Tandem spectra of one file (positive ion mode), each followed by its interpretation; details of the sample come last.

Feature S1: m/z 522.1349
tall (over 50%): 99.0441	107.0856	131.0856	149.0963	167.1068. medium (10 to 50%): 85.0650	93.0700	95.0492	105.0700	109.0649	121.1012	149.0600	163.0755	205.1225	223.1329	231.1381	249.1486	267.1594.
Small ions: 167.1068 C10H15O2+, 131.0856 C10H11+, 109.0649 C7H9O+, 107.0856 C8H11+, 105.0700 C8H9+, 99.0441 C5H7O2+, 95.0492 C6H7O+, 85.0650 C5H9O+. Tentative formulas, best first: C18H30NNaO13P+ (score 0.25, explains 100%). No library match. RT = 10.4 min

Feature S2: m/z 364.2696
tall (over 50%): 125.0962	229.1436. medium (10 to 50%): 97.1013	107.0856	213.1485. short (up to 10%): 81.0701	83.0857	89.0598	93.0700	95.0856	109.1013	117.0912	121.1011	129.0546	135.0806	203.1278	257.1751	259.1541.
Fragment formulas: 125.0962 C8H13O+, 107.0856 C8H11+, 97.1013 C7H13+, 95.0856 C7H11+, 93.0700 C7H9+, 81.0701 C6H9+. Likely formula C18H34O6 ([M+NH4]+, ion C18H38NO6+). RT = 10.4 min

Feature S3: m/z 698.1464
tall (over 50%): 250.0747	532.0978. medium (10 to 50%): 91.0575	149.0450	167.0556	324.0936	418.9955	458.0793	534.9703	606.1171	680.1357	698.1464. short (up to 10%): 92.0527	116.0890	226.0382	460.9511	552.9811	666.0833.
Neutral losses: H2O to 680.1357. Small ions: 149.0450 C5H9O5+. Formula: undetermined. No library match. RT = 10.4 min

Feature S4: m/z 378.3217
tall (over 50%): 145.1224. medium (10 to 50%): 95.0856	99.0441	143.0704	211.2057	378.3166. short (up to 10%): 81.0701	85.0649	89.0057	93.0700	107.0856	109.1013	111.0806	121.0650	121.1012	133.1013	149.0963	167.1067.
Likely formula C20H40O5 ([M+NH4]+, ion C20H44NO5+). A better scan would help confirm this. (p = 0.83). RT = 10.4 min.
Structure candidates, most likely first: 1,6,11,16,21-pentaoxacyclopentacosane, C1CCOCCCCOCCCCOCCCCOCCCCOC1 as [M+NH4]+: 0.48 | 4-[4-[4-[4-(4-aminobutoxy)butoxy]butoxy]butoxy]butan-1-ol, NCCCCOCCCCOCCCCOCCCCOCCCCO as [M+H]+: 0.04 | something else: 0.48

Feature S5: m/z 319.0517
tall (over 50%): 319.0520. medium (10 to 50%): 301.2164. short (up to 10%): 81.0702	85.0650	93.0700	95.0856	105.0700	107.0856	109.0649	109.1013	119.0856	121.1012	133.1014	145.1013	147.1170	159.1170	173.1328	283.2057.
Small ions: 109.1013 C8H13+, 109.0649 C7H9O+, 107.0856 C8H11+, 105.0700 C8H9+, 95.0856 C7H11+, 93.0700 C7H9+, 85.0650 C5H9O+, 81.0702 C6H9+. Formula: undetermined. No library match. RT = 10.4 min

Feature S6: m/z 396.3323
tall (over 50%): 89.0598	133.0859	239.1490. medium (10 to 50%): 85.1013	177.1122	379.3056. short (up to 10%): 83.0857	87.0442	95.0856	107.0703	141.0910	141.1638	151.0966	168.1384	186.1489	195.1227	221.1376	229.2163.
Neutral losses: NH3 to 379.3056. Main product ions: 239.1490 C10H23O6+, 89.0598 C4H9O2+. [M+NH4]+ of C20H42O6; a weak lead is 2-[2-[2-[2-(2-decoxyethoxy)ethoxy]ethoxy]ethoxy]ethanol, CCCCCCCCCCOCCOCCOCCOCCOCCO or something close to it. (p = 0.51). RT = 10.4 min.
Structure candidates for C20H42O6 [M+NH4]+, most likely first: 2-[2-[2-[2-(2-decoxyethoxy)ethoxy]ethoxy]ethoxy]ethanol, CCCCCCCCCCOCCOCCOCCOCCOCCO: 0.51 | CCCCC(C)CCCCOCCOCCOCCOCCOCCO: 0.06 | CCCCCCC(C)CCOCCOCCOCCOCCOCCO: 0.05 | CC(C)CCCCCCCOCCOCCOCCOCCOCCO: 0.04 | CCCCCC(C)CCCOCCOCCOCCOCCOCCO: 0.04 | something else: 0.30

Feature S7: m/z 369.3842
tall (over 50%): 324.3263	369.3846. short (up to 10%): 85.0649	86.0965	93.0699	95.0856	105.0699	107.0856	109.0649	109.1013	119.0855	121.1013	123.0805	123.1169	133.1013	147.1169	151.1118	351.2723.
Neutral losses: C2H7N to 324.3263. Assigned ions: 324.3263 C21H42NO+, 95.0856 C7H11+. [M+H]+ of C23H48N2O; probably Stearamidopropyl dimethylamine, CCCCCCCCCCCCCCCCCC(=O)NCCCN(C)C or a near isomer. (p = 0.79). RT = 10.4 min.
Structure candidates for C23H48N2O [M+H]+, most likely first: Stearamidopropyl dimethylamine, CCCCCCCCCCCCCCCCCC(=O)NCCCN(C)C: 0.79 | something else: 0.21

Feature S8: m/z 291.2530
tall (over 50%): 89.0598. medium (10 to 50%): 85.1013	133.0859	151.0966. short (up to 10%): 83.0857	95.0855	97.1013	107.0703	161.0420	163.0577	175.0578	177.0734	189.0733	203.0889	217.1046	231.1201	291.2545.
Main product ions: 151.0966 C6H15O4+, 85.1013 C6H13+. [M+H]+ of C16H34O4; a weak lead is 2-[2-(2-decoxyethoxy)ethoxy]ethanol, CCCCCCCCCCOCCOCCOCCO or something close to it. (p = 0.55). RT = 10.4 min.
Structure candidates for C16H34O4 [M+H]+, most likely first: 2-[2-(2-decoxyethoxy)ethoxy]ethanol, CCCCCCCCCCOCCOCCOCCO: 0.55 | 2-[2-[2-(8-methylnonoxy)ethoxy]ethoxy]ethanol, CC(C)CCCCCCCOCCOCCOCCO: 0.07 | 2-[2-[2-(3-methylnonoxy)ethoxy]ethoxy]ethanol, CCCCCCC(C)CCOCCOCCOCCO: 0.03 | 2-[2-[2-(7-methylnonoxy)ethoxy]ethoxy]ethanol, CCC(C)CCCCCCOCCOCCOCCO: 0.03 | something else: 0.32

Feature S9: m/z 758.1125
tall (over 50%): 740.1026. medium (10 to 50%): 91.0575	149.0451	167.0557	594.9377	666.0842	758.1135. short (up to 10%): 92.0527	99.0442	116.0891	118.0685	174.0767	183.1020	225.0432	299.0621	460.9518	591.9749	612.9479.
Neutral losses: H2O to 740.1026. Small ions: 174.0767 C7H12NO4+. Formula: undetermined. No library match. RT = 10.4 min

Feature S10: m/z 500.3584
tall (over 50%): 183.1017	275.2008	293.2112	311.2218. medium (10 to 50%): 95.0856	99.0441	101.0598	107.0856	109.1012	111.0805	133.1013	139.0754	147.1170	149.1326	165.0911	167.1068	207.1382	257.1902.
Fragment formulas: 311.2218 C18H31O4+, 293.2112 C18H29O3+. Likely formula C27H46O7 ([M+NH4]+, ion C27H50NO7+). (p = 0.85). RT = 10.5 min

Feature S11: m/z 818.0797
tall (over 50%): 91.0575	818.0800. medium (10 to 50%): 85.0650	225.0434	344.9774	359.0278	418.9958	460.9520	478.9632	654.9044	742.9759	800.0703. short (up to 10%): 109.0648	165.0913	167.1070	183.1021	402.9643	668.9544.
Neutral losses: H2O to 800.0703. Small ions: 167.1070 C10H15O2+, 165.0913 C10H13O2+, 109.0648 C7H9O+, 85.0650 C5H9O+. Formula: undetermined. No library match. RT = 10.5 min

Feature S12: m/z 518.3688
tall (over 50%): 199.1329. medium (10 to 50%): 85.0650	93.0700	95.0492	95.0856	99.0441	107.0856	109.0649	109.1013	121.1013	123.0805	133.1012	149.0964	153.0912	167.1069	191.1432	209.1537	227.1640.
Fragments: 209.1537 C13H21O2+, 199.1329 C11H19O3+. Likely formula C27H48O8 ([M+NH4]+, ion C27H52NO8+). (p = 0.84). RT = 10.5 min

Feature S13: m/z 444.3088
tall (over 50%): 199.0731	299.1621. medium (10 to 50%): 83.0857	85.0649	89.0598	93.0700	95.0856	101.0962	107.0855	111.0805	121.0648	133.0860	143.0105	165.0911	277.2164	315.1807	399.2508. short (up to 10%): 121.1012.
Neutral losses: C2H7N to 399.2508. Best ion formula, uncertain: C20H47NO7P+. A better scan would help confirm this. (p = 0.83). RT = 10.5 min

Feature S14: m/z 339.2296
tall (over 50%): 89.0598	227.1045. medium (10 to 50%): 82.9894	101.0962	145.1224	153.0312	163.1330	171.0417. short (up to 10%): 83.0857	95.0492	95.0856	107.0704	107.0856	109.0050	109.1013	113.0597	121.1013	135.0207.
Assigned ions: 227.1045 C8H20O5P+, 145.1224 C8H17O2+, 89.0598 C4H9O2+. Best ion formula, uncertain: C16H36O5P+. (p = 0.88). RT = 10.5 min

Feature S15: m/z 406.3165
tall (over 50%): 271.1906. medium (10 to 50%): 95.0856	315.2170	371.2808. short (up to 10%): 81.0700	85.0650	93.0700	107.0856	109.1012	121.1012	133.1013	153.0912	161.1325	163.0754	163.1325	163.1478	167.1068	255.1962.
Main product ions: 107.0856 C8H11+, 95.0856 C7H11+, 93.0700 C7H9+, 81.0700 C6H9+. Likely formula C21H40O6 ([M+NH4]+, ion C21H44NO6+). Much of the strong signal is not assigned to this ion. RT = 10.5 min

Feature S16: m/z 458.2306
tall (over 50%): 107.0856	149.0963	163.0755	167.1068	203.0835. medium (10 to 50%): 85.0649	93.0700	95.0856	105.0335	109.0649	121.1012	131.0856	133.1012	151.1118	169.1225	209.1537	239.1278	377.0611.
Small ions: 167.1068 C10H15O2+, 151.1118 C10H15O+, 131.0856 C10H11+, 109.0649 C7H9O+, 107.0856 C8H11+, 95.0856 C7H11+, 93.0700 C7H9+, 85.0649 C5H9O+. Tentative formulas, best first: C22H37NO7P+ (score 0.30, explains 96%). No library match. RT = 10.6 min

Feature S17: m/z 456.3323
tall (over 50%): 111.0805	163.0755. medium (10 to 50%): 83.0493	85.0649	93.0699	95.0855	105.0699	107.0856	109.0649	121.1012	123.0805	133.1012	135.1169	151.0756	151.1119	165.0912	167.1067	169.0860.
Fragment formulas: 163.0755 C10H11O2+, 111.0805 C7H11O+. Likely formula C25H42O6 ([M+NH4]+, ion C25H46NO6+). (p = 0.88). RT = 10.6 min

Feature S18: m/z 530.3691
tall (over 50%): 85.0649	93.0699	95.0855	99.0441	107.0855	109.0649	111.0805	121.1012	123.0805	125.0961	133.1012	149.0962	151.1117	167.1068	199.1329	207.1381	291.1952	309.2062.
Main product ions: 291.1952 C18H27O3+, 107.0855 C8H11+. Best ion formula, uncertain: C28H52NO8+. (p = 0.77). RT = 10.6 min

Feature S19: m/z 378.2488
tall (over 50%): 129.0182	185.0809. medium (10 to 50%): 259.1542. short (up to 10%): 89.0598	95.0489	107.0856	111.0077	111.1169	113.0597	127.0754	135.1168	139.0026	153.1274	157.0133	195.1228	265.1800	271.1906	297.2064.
Fragments: 259.1542 C13H23O5+, 185.0809 C9H13O4+, 157.0133 C6H5O5+, 129.0182 C5H5O4+. [M+NH4]+ of C18H32O7; best candidate, uncertain: Tributyl citrate, CCCCOC(=O)CC(O)(CC(=O)OCCCC)C(=O)OCCCC. Class: Carboxylic acids and derivatives. (p = 0.58). RT = 10.6 min.
Structure candidates for C18H32O7 [M+NH4]+, most likely first: Tributyl citrate, CCCCOC(=O)CC(O)(CC(=O)OCCCC)C(=O)OCCCC: 0.58 | tris(2-methylpropyl) 2-hydroxypropane-1,2,3-tricarboxylate, CC(C)COC(=O)CC(O)(CC(=O)OCC(C)C)C(=O)OCC(C)C: 0.10 | CCCCOC(=O)CC(O)(CC(=O)OCC(C)C)C(=O)OCC(C)C: 0.04 | something else: 0.28

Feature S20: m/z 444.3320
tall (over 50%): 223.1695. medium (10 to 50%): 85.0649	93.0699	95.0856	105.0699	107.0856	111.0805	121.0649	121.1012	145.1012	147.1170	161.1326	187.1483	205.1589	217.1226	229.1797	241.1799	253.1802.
Fragment formulas: 223.1695 C14H23O2+, 205.1589 C14H21O+, 147.1170 C11H15+, 111.0805 C7H11O+. Likely formula C24H42O6 ([M+NH4]+, ion C24H46NO6+). (p = 0.82). RT = 10.6 min

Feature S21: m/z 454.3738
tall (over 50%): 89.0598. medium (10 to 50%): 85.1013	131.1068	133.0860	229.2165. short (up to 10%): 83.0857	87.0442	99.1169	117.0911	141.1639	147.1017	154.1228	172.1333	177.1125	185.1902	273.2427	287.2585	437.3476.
[M+NH4]+ of C23H48O7; a weak lead is CCCCCCCCCCCOCCOCCOCCOCCOCCOCCO or something close to it. Class: Organooxygen compounds. (p = 0.51). RT = 10.6 min

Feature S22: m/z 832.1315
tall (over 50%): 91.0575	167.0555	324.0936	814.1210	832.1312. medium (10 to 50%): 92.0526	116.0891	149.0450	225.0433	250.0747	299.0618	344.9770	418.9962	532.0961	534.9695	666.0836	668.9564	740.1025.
Neutral losses: H2O to 814.1210. Small ions: 149.0450 C5H9O5+. Formula: undetermined. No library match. RT = 10.6 min

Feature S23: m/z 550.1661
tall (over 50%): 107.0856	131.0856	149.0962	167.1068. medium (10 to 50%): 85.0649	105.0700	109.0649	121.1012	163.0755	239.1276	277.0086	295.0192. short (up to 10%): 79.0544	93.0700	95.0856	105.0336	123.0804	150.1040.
Small ions: 167.1068 C10H15O2+, 131.0856 C10H11+, 109.0649 C7H9O+, 107.0856 C8H11+, 105.0700 C8H9+, 93.0700 C7H9+, 85.0649 C5H9O+, 79.0544 C6H7+. Formula: undetermined. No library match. RT = 10.7 min

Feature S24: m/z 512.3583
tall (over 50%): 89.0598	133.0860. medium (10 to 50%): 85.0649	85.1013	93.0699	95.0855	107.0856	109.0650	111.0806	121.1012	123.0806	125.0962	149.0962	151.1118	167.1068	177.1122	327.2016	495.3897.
Assigned ions: 151.1118 C10H15O+, 111.0806 C7H11O+, 107.0856 C8H11+, 95.0855 C7H11+, 85.1013 C6H13+, 85.0649 C5H9O+. Best ion formula, uncertain: C28H50NO7+. (p = 0.56). RT = 10.7 min.
Structure candidates for C28H46O7 [M+NH4]+, most likely first: Pladienolide A, CCC(O)C(C)C1OC1CC(C)C=CC=C(C)C1OC(=O)CC(O)CCC(C)(O)C(O)C=CC1C: 0.16 | CCC(O)C(C)C1OC1CC(C)C=CC=C(C)C1OC(=O)CC(O)CCC(C)(O)CCC(=O)C1C: 0.12 | CCC(O)C(C)C1OC1CC(C)(O)C=CC=C(C)C1OC(=O)CC(O)CCC(C)(O)CC=CC1C: 0.05 | CCC(O)C(C)C1OC1CC(C)C=CC=CC1OC(=O)C(C)C(O)CCC(C)(O)C(O)C=CC1C: 0.04 | CCC(OC)C(C)C1OC1CC(C)C=CC=CC1OC(=O)CC(O)CCC(C)(O)C(O)C=CC1C: 0.04 | something else: 0.59

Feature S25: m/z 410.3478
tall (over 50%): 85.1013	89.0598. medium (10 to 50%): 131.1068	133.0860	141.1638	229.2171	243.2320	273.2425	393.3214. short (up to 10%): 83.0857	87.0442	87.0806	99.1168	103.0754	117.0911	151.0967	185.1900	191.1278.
Neutral losses: NH3 to 393.3214. Fragments: 393.3214 C21H45O6+, 85.1013 C6H13+. [M+NH4]+ of C21H44O6; a weak lead is 2-[2-[2-[2-(2-undecoxyethoxy)ethoxy]ethoxy]ethoxy]ethanol, CCCCCCCCCCCOCCOCCOCCOCCOCCO or something close to it. (p = 0.51). RT = 10.7 min

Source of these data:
Source given for the study: environmental samples
MS platform: Q Exactive
Study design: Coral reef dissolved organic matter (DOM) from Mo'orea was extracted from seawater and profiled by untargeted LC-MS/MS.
Method: Q Exactive LC-MS/MS, PPL extract
Material: seawater DOM (PPL extract)
Setting: coral reef, Mo'orea
Study: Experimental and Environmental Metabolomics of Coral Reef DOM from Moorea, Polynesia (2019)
